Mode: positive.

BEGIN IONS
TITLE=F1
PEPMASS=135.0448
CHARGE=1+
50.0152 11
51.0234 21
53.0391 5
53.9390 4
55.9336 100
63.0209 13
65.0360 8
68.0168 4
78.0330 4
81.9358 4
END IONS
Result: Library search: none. No formula scored well. Small ions: 53.0391 C4H5+, 51.0234 C4H3+. Retention time: 0.9 min.

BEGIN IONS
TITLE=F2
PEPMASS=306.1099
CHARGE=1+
52.0300 7
53.0372 7 C4H5+
55.0174 14 C3H3O+
66.0445 14
77.0374 21 C6H5+
80.0243 11
91.0529 7 C7H7+
93.0568 12
94.0646 100 C6H8N+
95.0709 10
104.0545 13
122.0594 50 C7H8NO+ (loss of C12H8O2)
123.0688 18
130.0619 11
136.0722 25
143.0697 8
150.0479 9
151.0526 20 C12H7+ (loss of C7H9NO3)
164.0493 8
165.0620 10
166.0675 10
177.0568 11
178.0623 20
179.0713 7 C10H11O3+ (loss of C9H5N)
180.0762 7
189.0702 14 C15H9+ (loss of C4H7NO3)
190.0589 9
191.0711 10 C11H11O3+ (loss of C8H5N)
193.0688 8
201.0648 15
203.0587 22
205.0748 28
206.0782 9
216.0785 73 C16H10N+ (loss of C3H6O3)
217.0875 36
218.0931 8
END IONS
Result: Best ion formula, uncertain: C19H16NO3+. A better scan would help confirm this. Retention time: 1.6 min.

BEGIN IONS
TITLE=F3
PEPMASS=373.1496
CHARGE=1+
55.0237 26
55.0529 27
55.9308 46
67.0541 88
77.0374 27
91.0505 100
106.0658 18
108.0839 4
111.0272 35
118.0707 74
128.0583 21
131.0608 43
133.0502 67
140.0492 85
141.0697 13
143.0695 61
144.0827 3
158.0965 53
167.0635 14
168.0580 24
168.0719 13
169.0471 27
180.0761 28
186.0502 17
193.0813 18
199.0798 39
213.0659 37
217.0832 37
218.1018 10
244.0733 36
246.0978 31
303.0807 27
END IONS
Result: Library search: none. No formula scored well. Small ions: 158.0965 C11H12N+, 141.0697 C11H9+, 67.0541 C5H7+, 55.0529 C4H7+. Retention time: 1.8 min.

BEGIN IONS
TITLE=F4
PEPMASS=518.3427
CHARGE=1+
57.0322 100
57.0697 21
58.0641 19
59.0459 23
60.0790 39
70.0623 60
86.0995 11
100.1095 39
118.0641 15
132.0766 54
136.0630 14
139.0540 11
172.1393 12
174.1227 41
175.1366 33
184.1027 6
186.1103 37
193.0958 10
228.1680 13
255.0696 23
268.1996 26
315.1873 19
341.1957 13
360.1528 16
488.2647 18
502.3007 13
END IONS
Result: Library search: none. No formula scored well. Small ions: 60.0790 C3H10N+, 58.0641 C3H8N+, 57.0697 C4H9+, 57.0322 C3H5O+. Retention time: 2.4 min.

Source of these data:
Organism or sample type: Antarctic bacteria
Mass spectrometer: Agilent QTOF
Treatment: lipopolysaccharide (LPS)
Medium: IMA
Title: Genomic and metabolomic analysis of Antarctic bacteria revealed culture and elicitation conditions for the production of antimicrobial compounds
